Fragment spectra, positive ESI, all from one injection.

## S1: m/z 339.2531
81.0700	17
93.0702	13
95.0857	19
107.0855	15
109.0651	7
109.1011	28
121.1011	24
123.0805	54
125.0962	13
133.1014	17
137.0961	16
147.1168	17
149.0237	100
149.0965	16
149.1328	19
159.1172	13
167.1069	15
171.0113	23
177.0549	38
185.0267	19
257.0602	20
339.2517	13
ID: Ion C20H35O4+, likely [M+H]+ of C20H34O4; structure open. Estimated probability 0.88. Eluted at 8.9 min.
Annotated peaks: 81.0700: C6H9+ | 93.0702: C7H9+ | 95.0857: C7H11+ | 107.0855: C8H11+ | 109.0651: C7H9O+ | 109.1011: C8H13+ | 121.1011: C9H13+ | 123.0805: C8H11O+ | 125.0962: C8H13O+ | 133.1014: C10H13+ | 137.0961: C9H13O+ | 147.1168: C11H15+ | 149.0965: C10H13O+ | 149.1328: C11H17+ | 159.1172: C12H15+ | 167.1069: C10H15O2+ | 339.2517: precursor

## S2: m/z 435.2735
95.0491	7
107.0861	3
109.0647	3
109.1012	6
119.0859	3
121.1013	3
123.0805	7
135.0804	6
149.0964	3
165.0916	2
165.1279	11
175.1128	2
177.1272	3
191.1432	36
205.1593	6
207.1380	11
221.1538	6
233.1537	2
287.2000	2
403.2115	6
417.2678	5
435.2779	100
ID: Formula candidates: C25H39O6+, score 0.37. Small ions: 165.1279 C11H17O+, 165.0916 C10H13O2+, 149.0964 C10H13O+, 135.0804 C9H11O+, 123.0805 C8H11O+, 121.1013 C9H13+, 119.0859 C9H11+, 109.1012 C8H13+, 109.0647 C7H9O+, 107.0861 C8H11+, 95.0491 C6H7O+. Eluted at 8.8 min.

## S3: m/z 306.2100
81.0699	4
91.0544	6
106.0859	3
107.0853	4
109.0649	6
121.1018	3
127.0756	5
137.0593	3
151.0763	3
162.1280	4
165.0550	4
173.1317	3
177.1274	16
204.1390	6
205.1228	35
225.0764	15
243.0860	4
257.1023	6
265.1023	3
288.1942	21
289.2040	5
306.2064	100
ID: Small ions: 106.0859 C4H12NO2+, 91.0544 C7H7+, 81.0699 C6H9+. Eluted at 7.0 min.

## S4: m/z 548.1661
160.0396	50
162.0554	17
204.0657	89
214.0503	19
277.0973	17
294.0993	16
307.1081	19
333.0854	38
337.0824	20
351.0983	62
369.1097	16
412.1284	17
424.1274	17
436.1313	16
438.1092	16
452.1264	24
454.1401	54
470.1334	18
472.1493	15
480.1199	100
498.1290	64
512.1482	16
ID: Tentative composition C28H26N3O9+. Estimated probability 0.53. Eluted at 6.5 min.
Annotated peaks: 160.0396: C9H6NO2+ | 162.0554: C9H8NO2+ | 204.0657: C11H10NO3+ | 214.0503: C12H8NO3+ | 277.0973: C17H13N2O2+ | 294.0993: C17H14N2O3+• | 307.1081: C18H15N2O3+ | 333.0854: C16H15NO7+• | 337.0824: C18H13N2O5+ | 351.0983: C19H15N2O5+ | 369.1097: C19H17N2O6+ | 412.1284: C24H18N3O4+ | 424.1274: C22H20N2O7+• | 438.1092: C25H16N3O5+ | 454.1401: C26H20N3O5+ (C2H6O4 lost) | 470.1334: C23H22N2O9+• | 472.1493: C26H22N3O6+ (C2H4O3 lost) | 480.1199: C27H18N3O6+ (CH8O3 lost) | 498.1290: C27H20N3O7+ (CH6O2 lost)

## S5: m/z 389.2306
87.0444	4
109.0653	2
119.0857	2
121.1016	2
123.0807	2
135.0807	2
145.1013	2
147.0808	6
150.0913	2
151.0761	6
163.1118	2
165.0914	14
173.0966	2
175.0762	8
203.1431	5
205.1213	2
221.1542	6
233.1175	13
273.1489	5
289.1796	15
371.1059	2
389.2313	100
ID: Tentative composition C21H34NaO5+. A better scan would help confirm this. Estimated probability 0.60. Eluted at 8.3 min.
Annotated peaks: 87.0444: C4H7O2+ | 109.0653: C7H9O+ | 119.0857: C9H11+ | 121.1016: C9H13+ | 123.0807: C8H11O+ | 135.0807: C9H11O+ | 145.1013: C11H13+ | 147.0808: C10H11O+ | 151.0761: C9H11O2+ | 163.1118: C11H15O+ | 165.0914: C10H13O2+ | 173.0966: C12H13O+ | 175.0762: C11H11O2+ | 203.1431: C14H19O+ | 221.1542: C14H21O2+ | 233.1175: C14H17O3+ | 289.1796: C18H25O3+ | 389.2313: precursor

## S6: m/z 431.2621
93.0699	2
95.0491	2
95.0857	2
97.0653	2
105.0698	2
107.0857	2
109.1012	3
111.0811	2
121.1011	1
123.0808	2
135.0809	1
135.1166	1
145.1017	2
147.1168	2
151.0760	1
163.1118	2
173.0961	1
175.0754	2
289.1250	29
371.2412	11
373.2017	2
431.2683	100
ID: Formula candidates: C26H39O3S+, score 0.76. Assuming C26H39O3S+: main product ions: 371.2412 C24H35OS+, 289.1250 C17H21O2S+, 175.0754 C11H11O2+, 173.0961 C12H13O+, 163.1118 C11H15O+, 151.0760 C9H11O2+, 147.1168 C11H15+, 145.1017 C11H13+, 135.1166 C10H15+, 135.0809 C9H11O+, 123.0808 C8H11O+, 121.1011 C9H13+, 111.0811 C7H11O+, 109.1012 C8H13+, 107.0857 C8H11+, 105.0698 C8H9+, 97.0653 C6H9O+, 95.0857 C7H11+, 95.0491 C6H7O+, 93.0699 C7H9+. Neutral losses: C2H4O2 to 371.2412. Eluted at 8.1 min.

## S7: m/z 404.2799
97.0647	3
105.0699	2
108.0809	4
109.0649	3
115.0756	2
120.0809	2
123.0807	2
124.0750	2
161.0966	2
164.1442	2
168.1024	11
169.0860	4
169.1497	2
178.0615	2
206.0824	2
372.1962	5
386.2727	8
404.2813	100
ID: Tentative composition C24H38NO4+. Estimated probability 0.81. Eluted at 5.9 min.
Annotated peaks: 97.0647: C6H9O+ | 105.0699: C8H9+ | 108.0809: C7H10N+ | 109.0649: C7H9O+ | 115.0756: C6H11O2+ | 120.0809: C8H10N+ | 123.0807: C8H11O+ | 124.0750: C7H10NO+ | 161.0966: C11H13O+ | 164.1442: C11H18N+ | 168.1024: C9H14NO2+ | 169.0860: C9H13O3+ | 404.2813: precursor
Candidates for C24H37NO4 [M+H]+, with the chance of each: COC1CC(=O)C23C(=O)NC(CC(C)C)C2C(C)C(C)=CC3C=C(C)CCC1O, p=0.14 | something else, p=0.86

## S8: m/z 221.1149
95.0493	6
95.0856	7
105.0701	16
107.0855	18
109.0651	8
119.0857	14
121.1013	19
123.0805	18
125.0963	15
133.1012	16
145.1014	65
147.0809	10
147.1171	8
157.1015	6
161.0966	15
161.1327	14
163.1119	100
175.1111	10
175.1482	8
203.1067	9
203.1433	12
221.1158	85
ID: Ion C11H18NaO3+, likely [M+Na]+ of C11H18O3; structure open. Estimated probability 0.79. Eluted at 7.6 min.
Annotated peaks: 95.0493: C6H7O+ | 95.0856: C7H11+ | 105.0701: C8H9+ | 107.0855: C8H11+ | 109.0651: C7H9O+ | 119.0857: C9H11+ | 121.1013: C9H13+ | 123.0805: C8H11O+ (C3H7NaO2 lost) | 125.0963: C8H13O+ (C3H5NaO2 lost) | 133.1012: C10H13+ (CH5NaO3 lost) | 145.1014: C11H13+ (H5NaO3 lost) | 147.0809: C10H11O+ (CH7NaO2 lost) | 147.1171: C11H15+ (H3NaO3 lost) | 161.0966: C11H13O+ (H5NaO2 lost) | 163.1119: C11H15O+ (H3NaO2 lost) | 221.1158: precursor

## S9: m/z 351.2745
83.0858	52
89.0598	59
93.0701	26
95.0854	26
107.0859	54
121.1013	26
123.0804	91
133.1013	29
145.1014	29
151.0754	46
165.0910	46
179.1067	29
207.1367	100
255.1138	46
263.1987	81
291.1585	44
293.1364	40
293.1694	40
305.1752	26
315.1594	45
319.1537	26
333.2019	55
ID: Ion C18H39O6+, likely [M+H]+ of C18H38O6; structure open. A better scan would help confirm this. Estimated probability 0.84. Eluted at 7.5 min.
Annotated peaks: 83.0858: C6H11+ | 89.0598: C4H9O2+ | 93.0701: C7H9+ | 95.0854: C7H11+ | 107.0859: C8H11+ | 121.1013: C9H13+ | 123.0804: C8H11O+ | 133.1013: C10H13+ | 145.1014: C11H13+ | 151.0754: C9H11O2+ | 165.0910: C10H13O2+ | 179.1067: C11H15O2+
Candidates for C18H38O6 [M+H]+, with the chance of each: OCCCCCCCCCCOCCOCCOCCOCCO (in silico), p=0.13 | 1-[2-[2-[2-(2-hydroxyethoxy)ethoxy]ethoxy]ethoxy]decan-2-ol, CCCCCCCCC(O)COCCOCCOCCOCCO, p=0.03 | something else, p=0.84

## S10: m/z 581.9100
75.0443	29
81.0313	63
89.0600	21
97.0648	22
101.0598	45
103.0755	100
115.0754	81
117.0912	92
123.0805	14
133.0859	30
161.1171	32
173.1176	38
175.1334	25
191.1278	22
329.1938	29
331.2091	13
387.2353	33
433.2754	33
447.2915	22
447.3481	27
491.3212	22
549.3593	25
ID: Small ions: 173.1176 C9H17O3+, 161.1171 C8H17O3+, 133.0859 C6H13O3+, 123.0805 C8H11O+, 117.0912 C6H13O2+, 115.0754 C6H11O2+, 103.0755 C5H11O2+, 101.0598 C5H9O2+, 97.0648 C6H9O+, 89.0600 C4H9O2+, 75.0443 C3H7O2+. Eluted at 10.4 min.

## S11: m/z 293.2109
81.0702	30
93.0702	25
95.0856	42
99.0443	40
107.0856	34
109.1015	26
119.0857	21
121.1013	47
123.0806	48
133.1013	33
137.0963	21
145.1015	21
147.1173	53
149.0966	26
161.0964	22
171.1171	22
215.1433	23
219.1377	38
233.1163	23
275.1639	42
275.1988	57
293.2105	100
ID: Composition C18H29O3+; not identified further. Estimated probability 0.99. Eluted at 8.3 min.
Annotated peaks: 81.0702: C6H9+ | 93.0702: C7H9+ | 95.0856: C7H11+ | 99.0443: C5H7O2+ | 107.0856: C8H11+ | 109.1015: C8H13+ | 119.0857: C9H11+ | 121.1013: C9H13+ | 123.0806: C8H11O+ | 133.1013: C10H13+ | 137.0963: C9H13O+ | 145.1015: C11H13+ | 147.1173: C11H15+ | 149.0966: C10H13O+ | 161.0964: C11H13O+ | 215.1433: C15H19O+ (C3H10O2 lost) | 219.1377: C14H19O2+ (C4H10O lost) | 293.2105: precursor
Candidates for C18H28O3 [M+H]+, with the chance of each: FA 18:4+1O, CCC=CCC1C(=O)C=CC1CCCCCCCC(=O)O, p=0.06 | something else, p=0.94

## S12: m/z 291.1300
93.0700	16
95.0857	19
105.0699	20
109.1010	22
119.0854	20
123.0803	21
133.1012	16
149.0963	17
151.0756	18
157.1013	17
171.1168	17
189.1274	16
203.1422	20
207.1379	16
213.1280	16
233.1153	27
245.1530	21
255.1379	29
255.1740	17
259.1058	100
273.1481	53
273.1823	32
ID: Tentative composition C10H19N4O6+. This spectrum alone may not be enough to confirm it. Eluted at 8.0 min.

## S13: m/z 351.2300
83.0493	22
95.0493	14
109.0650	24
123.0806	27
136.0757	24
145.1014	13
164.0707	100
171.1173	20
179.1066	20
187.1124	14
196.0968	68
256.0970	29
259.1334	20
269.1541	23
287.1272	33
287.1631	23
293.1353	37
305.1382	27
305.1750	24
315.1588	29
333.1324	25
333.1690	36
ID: Small ions: 171.1173 C13H15+, 145.1014 C11H13+, 136.0757 C8H10NO+, 123.0806 C8H11O+, 109.0650 C7H9O+, 95.0493 C6H7O+, 83.0493 C5H7O+. Eluted at 6.1 min.

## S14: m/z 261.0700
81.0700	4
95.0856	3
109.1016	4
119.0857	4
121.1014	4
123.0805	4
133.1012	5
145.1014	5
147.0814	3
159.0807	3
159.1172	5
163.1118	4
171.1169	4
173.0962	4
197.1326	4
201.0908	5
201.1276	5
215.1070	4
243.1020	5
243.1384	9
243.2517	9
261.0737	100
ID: Small ions: 145.1014 C11H13+, 119.0857 C9H11+, 95.0856 C7H11+, 81.0700 C6H9+. Eluted at 7.6 min.

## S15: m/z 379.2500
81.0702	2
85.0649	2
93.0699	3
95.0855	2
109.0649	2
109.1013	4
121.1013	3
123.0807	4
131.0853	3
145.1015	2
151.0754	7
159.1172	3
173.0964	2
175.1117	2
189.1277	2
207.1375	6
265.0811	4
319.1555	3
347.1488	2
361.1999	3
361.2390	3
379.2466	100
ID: Neutral losses: H2O to 361.2390. Small ions: 159.1172 C12H15+, 145.1015 C11H13+, 131.0853 C10H11+, 123.0807 C8H11O+, 121.1013 C9H13+, 109.1013 C8H13+, 109.0649 C7H9O+, 95.0855 C7H11+, 93.0699 C7H9+, 85.0649 C5H9O+, 81.0702 C6H9+. Eluted at 7.6 min.

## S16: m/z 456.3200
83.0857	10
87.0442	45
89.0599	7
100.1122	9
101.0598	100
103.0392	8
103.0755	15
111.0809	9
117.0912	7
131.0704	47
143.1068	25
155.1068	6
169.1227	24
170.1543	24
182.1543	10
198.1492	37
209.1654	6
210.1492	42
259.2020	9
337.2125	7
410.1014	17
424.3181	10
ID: Formula candidates: C25H43N3NaO3+, score 0.09. Small ions: 170.1543 C10H20NO+, 169.1227 C10H17O2+, 155.1068 C9H15O2+, 143.1068 C8H15O2+, 131.0704 C6H11O3+, 117.0912 C6H13O2+, 111.0809 C7H11O+, 103.0755 C5H11O2+, 103.0392 C4H7O3+, 101.0598 C5H9O2+, 100.1122 C6H14N+, 89.0599 C4H9O2+, 87.0442 C4H7O2+, 83.0857 C6H11+. Eluted at 7.2 min.

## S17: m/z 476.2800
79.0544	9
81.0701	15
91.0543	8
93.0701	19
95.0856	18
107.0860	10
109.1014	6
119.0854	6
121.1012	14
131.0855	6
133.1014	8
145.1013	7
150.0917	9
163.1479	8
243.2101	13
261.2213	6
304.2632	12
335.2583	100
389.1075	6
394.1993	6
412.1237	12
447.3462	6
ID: Ion C23H43NO7P+, likely [M+H]+ of C23H42NO7P; structure open. Likely class: Glycerophospholipids. Estimated probability 0.90. Eluted at 9.8 min.
Annotated peaks: 79.0544: C6H7+ | 81.0701: C6H9+ | 91.0543: C7H7+ | 93.0701: C7H9+ | 95.0856: C7H11+ | 107.0860: C8H11+ | 109.1014: C8H13+ | 119.0854: C9H11+ | 121.1012: C9H13+ | 131.0855: C10H11+ | 133.1014: C10H13+ | 145.1013: C11H13+ | 150.0917: C9H12NO+ | 163.1479: C12H19+ | 243.2101: C18H27+ | 261.2213: C18H29O+ | 304.2632: C20H34NO+ | 335.2583: C21H35O3+ | 394.1993: C17H33NO7P+ (C6H10 lost)

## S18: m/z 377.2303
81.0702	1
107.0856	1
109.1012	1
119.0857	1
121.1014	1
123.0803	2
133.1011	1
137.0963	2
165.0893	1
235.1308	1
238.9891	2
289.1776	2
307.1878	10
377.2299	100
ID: Tentative composition C20H34NaO5+. Estimated probability 0.81. Eluted at 10.3 min.
Annotated peaks: 81.0702: C6H9+ | 107.0856: C8H11+ | 109.1012: C8H13+ | 119.0857: C9H11+ | 121.1014: C9H13+ | 123.0803: C8H11O+ | 133.1011: C10H13+ | 137.0963: C9H13O+ | 165.0893: C8H14NaO2+ | 235.1308: C12H20NaO3+ | 289.1776: C16H26NaO3+ (C4H8O2 lost) | 307.1878: C16H28NaO4+ (C4H6O lost) | 377.2299: precursor

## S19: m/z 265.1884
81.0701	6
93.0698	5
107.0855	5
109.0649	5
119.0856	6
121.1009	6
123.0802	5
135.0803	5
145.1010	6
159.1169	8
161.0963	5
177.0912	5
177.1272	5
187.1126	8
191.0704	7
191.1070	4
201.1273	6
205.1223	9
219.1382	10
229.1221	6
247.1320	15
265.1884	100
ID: Small ions: 81.0701 C6H9+. Eluted at 6.2 min.

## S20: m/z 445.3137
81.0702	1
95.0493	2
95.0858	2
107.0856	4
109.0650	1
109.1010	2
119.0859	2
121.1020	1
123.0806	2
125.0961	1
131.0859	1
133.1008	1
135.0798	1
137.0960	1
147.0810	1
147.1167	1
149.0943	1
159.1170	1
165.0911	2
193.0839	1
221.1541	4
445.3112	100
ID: Formula candidates: C22H46NaO7+, score 0.09. Small ions: 159.1170 C12H15+, 147.1167 C11H15+, 137.0960 C9H13O+, 133.1008 C10H13+, 131.0859 C10H11+, 125.0961 C8H13O+, 123.0806 C8H11O+, 119.0859 C9H11+, 109.1010 C8H13+, 109.0650 C7H9O+, 107.0856 C8H11+, 95.0858 C7H11+, 95.0493 C6H7O+, 81.0702 C6H9+. Eluted at 10.3 min.

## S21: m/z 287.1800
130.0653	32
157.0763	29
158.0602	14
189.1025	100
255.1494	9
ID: No confident match or formula. Eluted at 7.5 min.

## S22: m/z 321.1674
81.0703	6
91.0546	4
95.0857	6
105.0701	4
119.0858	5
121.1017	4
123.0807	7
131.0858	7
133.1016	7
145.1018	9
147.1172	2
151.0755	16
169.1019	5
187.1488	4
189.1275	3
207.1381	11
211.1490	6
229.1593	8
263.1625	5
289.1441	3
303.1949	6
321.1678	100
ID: Tentative composition C16H26NaO5+. Estimated probability 0.80. Eluted at 8.7 min.
Annotated peaks: 81.0703: C6H9+ | 91.0546: C7H7+ | 95.0857: C7H11+ | 105.0701: C8H9+ | 119.0858: C9H11+ | 121.1017: C9H13+ | 123.0807: C8H11O+ | 131.0858: C10H11+ | 133.1016: C10H13+ | 145.1018: C11H13+ | 147.1172: C11H15+ | 151.0755: C9H11O2+ | 169.1019: C13H13+ | 187.1488: C14H19+ | 189.1275: C13H17O+ | 207.1381: C13H19O2+ | 229.1593: C16H21O+ (H5NaO4 lost) | 263.1625: C14H24NaO3+ (C2H2O2 lost) | 321.1678: precursor

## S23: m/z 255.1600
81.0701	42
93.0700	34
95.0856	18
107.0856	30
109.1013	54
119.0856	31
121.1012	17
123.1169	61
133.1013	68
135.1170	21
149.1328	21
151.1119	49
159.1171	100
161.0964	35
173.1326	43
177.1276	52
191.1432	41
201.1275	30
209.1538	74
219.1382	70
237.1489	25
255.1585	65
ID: Ion C14H23O4+, likely [M+H]+ of C14H22O4; structure open. Estimated probability 0.85. Eluted at 6.2 min.
Annotated peaks: 81.0701: C6H9+ | 93.0700: C7H9+ | 95.0856: C7H11+ | 107.0856: C8H11+ | 109.1013: C8H13+ | 119.0856: C9H11+ | 121.1012: C9H13+ | 123.1169: C9H15+ | 133.1013: C10H13+ | 135.1170: C10H15+ | 149.1328: C11H17+ | 151.1119: C10H15O+ | 159.1171: C12H15+ (C2H8O4 lost) | 161.0964: C11H13O+ (C3H10O3 lost) | 173.1326: C13H17+ (CH6O4 lost) | 177.1276: C12H17O+ (C2H6O3 lost) | 191.1432: C13H19O+ (CH2O2 + H2O lost) | 201.1275: C14H17O+ (3 H2O lost) | 209.1538: C13H21O2+ (CH2O2 lost) | 219.1382: C14H19O2+ (2 H2O lost) | 237.1489: C14H21O3+ (H2O lost) | 255.1585: precursor
Candidates for C14H22O4 [M+H]+, with the chance of each: CC1CCC2C(C)OC3OC4(C)CCC1C32OO4, p=0.11 | something else, p=0.89

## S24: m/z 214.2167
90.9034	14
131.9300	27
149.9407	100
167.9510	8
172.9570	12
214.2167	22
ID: Likely inorganic or metal-containing ion. Estimated probability 0.80. Eluted at 10.6 min.

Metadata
Sample origin: Pseudo-nitzschia hasleana
Instrument: Q-Exactive
Sample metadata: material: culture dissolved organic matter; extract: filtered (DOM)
Dataset: Pseudonitzschia Metabolomes
Accession: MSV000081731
